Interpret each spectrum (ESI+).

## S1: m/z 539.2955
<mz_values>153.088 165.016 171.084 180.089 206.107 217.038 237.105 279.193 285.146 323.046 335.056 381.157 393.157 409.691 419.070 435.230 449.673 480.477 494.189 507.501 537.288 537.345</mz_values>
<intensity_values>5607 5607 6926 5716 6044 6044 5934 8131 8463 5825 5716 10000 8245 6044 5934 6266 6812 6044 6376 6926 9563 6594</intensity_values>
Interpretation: [M+Na]+ of C25H45N3O6S; a weak lead is Carmaphycin A, CCCCCC(=O)NC(C(=O)NC(CC[S+](C)[O-])C(=O)NC(CC(C)C)C(=O)C1(C)CO1)C(C)C or something close to it. The selected precursor is its M+1 isotope peak. Retention 3.4 min.

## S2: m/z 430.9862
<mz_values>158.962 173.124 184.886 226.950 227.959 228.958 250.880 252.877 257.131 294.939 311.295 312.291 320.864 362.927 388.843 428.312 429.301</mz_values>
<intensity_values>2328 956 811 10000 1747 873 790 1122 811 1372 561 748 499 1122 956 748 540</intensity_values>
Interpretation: Reads as inorganic or metal-containing ion. Retention 10.7 min.

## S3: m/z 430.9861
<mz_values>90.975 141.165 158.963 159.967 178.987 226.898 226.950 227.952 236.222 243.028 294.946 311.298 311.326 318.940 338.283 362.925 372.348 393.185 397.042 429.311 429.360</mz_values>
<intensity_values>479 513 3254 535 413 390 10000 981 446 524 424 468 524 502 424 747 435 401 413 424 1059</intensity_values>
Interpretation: Reads as inorganic or metal-containing ion. This scan alone may not settle the call. Retention 11.2 min.

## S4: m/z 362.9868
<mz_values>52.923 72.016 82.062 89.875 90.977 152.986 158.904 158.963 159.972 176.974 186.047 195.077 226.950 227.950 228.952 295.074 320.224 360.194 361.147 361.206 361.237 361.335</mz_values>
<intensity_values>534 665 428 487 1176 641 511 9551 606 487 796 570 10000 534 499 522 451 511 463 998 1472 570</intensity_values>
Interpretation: Reads as inorganic or metal-containing ion. Retention 11.4 min.

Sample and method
Species: Cyanobacteria
MS platform: maXis
Study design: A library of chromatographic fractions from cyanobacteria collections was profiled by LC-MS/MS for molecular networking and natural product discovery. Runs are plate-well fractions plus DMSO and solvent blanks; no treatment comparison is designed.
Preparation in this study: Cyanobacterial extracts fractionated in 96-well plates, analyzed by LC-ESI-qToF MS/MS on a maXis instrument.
Sample metadata: method: LC-ESI-qToF MS/MS, maXis
Data set: Cyanobacteria
